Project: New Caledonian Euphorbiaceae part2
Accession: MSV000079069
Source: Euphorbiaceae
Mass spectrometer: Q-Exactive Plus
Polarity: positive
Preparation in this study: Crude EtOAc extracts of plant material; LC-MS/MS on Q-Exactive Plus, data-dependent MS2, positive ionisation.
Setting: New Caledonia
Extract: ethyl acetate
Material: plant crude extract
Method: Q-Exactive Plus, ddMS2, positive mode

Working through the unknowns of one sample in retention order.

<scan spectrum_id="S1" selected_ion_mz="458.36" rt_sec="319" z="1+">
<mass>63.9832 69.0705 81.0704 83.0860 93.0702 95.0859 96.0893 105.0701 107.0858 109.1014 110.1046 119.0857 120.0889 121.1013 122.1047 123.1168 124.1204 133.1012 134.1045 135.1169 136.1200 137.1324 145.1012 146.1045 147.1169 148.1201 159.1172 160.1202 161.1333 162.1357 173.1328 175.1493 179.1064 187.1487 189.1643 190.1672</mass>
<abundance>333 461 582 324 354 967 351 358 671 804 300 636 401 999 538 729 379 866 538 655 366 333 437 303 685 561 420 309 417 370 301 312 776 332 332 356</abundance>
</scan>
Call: Low-mass fragments fit 119.0857 C9H11+, 109.1014 C8H13+, 107.0858 C8H11+, 105.0701 C8H9+, 95.0859 C7H11+, 93.0702 C7H9+, 81.0704 C6H9+, 69.0705 C5H9+.

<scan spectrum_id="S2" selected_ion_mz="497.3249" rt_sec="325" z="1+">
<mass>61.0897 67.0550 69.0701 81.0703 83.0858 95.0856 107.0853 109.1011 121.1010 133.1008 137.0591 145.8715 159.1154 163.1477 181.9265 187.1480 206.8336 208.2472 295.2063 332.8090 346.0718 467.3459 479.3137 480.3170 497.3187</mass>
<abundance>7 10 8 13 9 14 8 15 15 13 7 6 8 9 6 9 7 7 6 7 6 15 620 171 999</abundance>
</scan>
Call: No annotation.

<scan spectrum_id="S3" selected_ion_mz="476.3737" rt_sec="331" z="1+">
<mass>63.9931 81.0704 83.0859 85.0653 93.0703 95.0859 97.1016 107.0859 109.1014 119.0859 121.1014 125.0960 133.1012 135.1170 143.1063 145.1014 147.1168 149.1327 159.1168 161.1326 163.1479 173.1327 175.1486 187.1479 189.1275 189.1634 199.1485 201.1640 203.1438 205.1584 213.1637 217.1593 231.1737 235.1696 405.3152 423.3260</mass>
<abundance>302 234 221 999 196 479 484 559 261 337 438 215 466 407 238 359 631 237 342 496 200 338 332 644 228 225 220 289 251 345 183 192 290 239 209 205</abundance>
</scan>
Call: Low-mass fragments fit 119.0859 C9H11+, 109.1014 C8H13+, 107.0859 C8H11+, 97.1016 C7H13+, 95.0859 C7H11+, 85.0653 C5H9O+, 83.0859 C6H11+, 81.0704 C6H9+.

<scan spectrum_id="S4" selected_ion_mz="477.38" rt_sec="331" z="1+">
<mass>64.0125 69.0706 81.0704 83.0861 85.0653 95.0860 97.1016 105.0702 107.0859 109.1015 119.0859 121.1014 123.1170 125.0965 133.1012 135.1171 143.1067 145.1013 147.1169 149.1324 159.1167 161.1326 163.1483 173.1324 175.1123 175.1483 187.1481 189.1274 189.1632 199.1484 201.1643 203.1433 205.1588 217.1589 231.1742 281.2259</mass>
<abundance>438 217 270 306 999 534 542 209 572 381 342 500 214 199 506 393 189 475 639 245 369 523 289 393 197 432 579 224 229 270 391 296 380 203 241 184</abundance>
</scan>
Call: Low-mass fragments fit 119.0859 C9H11+, 109.1015 C8H13+, 107.0859 C8H11+, 97.1016 C7H13+, 95.0860 C7H11+, 85.0653 C5H9O+, 83.0861 C6H11+, 81.0704 C6H9+.

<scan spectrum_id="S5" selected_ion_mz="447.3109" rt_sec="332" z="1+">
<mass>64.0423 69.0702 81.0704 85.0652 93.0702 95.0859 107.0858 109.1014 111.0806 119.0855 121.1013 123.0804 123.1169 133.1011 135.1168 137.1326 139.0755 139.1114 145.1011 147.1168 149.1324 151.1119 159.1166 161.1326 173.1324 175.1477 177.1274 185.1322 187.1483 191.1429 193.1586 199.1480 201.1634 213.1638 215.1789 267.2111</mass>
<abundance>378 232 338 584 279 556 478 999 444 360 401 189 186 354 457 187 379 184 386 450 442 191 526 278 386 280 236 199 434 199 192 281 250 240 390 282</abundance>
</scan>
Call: Low-mass fragments fit 119.0855 C9H11+, 111.0806 C7H11O+, 109.1014 C8H13+, 107.0858 C8H11+, 95.0859 C7H11+, 93.0702 C7H9+, 85.0652 C5H9O+, 81.0704 C6H9+.

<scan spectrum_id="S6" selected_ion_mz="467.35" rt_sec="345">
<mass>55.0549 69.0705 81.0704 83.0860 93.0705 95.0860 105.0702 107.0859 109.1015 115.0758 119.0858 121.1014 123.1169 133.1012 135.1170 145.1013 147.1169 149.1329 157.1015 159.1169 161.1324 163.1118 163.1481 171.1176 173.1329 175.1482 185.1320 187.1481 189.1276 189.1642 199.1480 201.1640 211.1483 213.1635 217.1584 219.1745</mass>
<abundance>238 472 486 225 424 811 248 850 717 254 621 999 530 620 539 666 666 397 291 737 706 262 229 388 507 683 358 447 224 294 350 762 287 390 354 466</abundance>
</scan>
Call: Low-mass fragments fit 171.1176 C13H15+, 119.0858 C9H11+, 109.1015 C8H13+, 107.0859 C8H11+, 95.0860 C7H11+, 93.0705 C7H9+, 81.0704 C6H9+, 69.0705 C5H9+.

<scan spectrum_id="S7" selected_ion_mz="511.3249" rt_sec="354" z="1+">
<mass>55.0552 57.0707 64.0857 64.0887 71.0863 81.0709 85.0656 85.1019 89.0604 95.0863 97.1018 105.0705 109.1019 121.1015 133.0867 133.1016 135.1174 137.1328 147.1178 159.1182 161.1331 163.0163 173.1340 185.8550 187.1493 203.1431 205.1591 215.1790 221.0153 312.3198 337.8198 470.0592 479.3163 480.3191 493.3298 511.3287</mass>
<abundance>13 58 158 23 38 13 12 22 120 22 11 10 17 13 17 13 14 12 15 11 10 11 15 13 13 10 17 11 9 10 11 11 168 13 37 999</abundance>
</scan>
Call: Low-mass fragments fit 137.1328 C10H17+, 109.1019 C8H13+, 95.0863 C7H11+, 89.0604 C4H9O2+, 85.1019 C6H13+, 85.0656 C5H9O+, 71.0863 C5H11+, 57.0707 C4H9+. Commonly read as 89.0604 (polyethylene glycol unit), though other structures fit.

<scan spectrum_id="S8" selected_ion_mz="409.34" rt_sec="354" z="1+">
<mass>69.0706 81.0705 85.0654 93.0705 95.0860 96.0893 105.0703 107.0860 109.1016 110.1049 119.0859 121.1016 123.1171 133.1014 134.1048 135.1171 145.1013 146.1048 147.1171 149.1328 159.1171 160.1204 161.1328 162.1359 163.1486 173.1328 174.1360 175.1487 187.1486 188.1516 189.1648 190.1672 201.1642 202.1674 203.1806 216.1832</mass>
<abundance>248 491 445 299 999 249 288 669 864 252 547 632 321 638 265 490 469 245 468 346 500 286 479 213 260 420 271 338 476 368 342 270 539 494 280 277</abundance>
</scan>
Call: Low-mass fragments fit 119.0859 C9H11+, 109.1016 C8H13+, 107.0860 C8H11+, 105.0703 C8H9+, 95.0860 C7H11+, 93.0705 C7H9+, 85.0654 C5H9O+, 81.0705 C6H9+.

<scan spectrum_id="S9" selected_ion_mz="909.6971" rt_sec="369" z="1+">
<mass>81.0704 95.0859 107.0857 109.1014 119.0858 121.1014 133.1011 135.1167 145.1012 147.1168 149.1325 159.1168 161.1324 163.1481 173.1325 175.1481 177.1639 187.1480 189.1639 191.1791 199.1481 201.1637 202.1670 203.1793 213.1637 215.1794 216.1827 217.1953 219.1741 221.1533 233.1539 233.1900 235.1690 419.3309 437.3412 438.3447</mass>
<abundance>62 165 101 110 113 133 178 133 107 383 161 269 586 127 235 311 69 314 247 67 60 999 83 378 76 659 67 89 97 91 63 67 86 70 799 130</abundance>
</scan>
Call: Low-mass fragments fit 119.0858 C9H11+, 109.1014 C8H13+, 107.0857 C8H11+, 95.0859 C7H11+, 81.0704 C6H9+. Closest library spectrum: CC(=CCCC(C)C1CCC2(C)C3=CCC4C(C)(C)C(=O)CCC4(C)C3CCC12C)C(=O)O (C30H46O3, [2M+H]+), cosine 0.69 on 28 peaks; too weak to name it.

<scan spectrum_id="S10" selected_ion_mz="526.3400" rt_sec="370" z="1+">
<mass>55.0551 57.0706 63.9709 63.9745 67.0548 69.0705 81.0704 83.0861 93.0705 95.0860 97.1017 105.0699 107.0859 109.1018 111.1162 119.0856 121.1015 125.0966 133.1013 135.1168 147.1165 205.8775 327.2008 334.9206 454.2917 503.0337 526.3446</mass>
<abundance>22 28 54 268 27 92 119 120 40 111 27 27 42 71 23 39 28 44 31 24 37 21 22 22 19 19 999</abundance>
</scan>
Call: Low-mass fragments fit 125.0966 C8H13O+, 109.1018 C8H13+, 107.0859 C8H11+, 95.0860 C7H11+, 93.0705 C7H9+, 83.0861 C6H11+, 81.0704 C6H9+, 69.0705 C5H9+.

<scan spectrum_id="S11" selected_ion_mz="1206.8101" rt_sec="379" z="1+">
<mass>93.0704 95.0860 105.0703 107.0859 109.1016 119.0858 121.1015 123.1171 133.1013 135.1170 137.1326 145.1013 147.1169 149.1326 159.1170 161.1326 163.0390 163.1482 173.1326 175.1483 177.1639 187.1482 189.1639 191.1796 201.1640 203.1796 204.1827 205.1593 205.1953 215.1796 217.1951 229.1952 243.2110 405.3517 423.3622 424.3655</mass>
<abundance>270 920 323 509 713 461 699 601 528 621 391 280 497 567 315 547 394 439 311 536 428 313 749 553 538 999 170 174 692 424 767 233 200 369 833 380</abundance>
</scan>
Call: Low-mass fragments fit 137.1326 C10H17+, 119.0858 C9H11+, 109.1016 C8H13+, 107.0859 C8H11+, 105.0703 C8H9+, 95.0860 C7H11+, 93.0704 C7H9+.

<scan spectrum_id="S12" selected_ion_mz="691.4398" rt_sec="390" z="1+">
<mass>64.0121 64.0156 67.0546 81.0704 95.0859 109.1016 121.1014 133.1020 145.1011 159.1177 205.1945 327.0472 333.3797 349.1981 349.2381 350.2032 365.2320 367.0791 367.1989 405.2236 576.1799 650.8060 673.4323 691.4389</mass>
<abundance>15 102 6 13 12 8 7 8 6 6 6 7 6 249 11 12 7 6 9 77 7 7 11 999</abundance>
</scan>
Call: Low-mass fragments fit 95.0859 C7H11+, 81.0704 C6H9+.

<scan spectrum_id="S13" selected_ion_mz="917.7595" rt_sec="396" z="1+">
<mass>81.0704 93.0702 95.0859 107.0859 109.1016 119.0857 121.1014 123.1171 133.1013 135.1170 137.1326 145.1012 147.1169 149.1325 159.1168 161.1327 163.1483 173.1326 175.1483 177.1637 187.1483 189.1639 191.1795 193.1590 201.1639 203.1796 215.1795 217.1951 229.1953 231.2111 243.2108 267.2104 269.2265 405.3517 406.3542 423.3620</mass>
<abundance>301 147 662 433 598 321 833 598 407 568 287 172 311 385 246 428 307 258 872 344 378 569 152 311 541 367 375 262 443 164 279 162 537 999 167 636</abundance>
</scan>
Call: Low-mass fragments fit 137.1326 C10H17+, 119.0857 C9H11+, 109.1016 C8H13+, 107.0859 C8H11+, 95.0859 C7H11+, 93.0702 C7H9+, 81.0704 C6H9+.

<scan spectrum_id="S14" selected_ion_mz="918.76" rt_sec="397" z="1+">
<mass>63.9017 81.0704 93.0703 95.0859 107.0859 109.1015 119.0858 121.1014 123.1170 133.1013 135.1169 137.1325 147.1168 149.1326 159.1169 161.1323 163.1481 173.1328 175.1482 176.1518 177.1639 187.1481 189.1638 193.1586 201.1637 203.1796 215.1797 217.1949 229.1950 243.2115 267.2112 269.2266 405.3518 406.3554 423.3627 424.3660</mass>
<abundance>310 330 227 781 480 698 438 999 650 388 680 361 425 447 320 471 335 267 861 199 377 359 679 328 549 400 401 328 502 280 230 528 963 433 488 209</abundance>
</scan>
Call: Best ion formula, uncertain: C60H101O6+. What was isolated is the M+1 isotope of that ion.

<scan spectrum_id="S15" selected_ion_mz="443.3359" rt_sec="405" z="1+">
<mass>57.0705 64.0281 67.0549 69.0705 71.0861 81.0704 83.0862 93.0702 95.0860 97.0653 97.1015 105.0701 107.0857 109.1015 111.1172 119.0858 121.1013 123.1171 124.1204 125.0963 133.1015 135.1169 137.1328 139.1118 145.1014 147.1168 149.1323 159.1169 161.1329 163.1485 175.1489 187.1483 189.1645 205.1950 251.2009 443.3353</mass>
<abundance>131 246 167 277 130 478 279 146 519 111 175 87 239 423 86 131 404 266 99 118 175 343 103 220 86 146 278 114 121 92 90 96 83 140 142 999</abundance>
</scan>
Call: Low-mass fragments fit 109.1015 C8H13+, 107.0857 C8H11+, 97.1015 C7H13+, 95.0860 C7H11+, 83.0862 C6H11+, 81.0704 C6H9+, 69.0705 C5H9+, 67.0549 C5H7+.
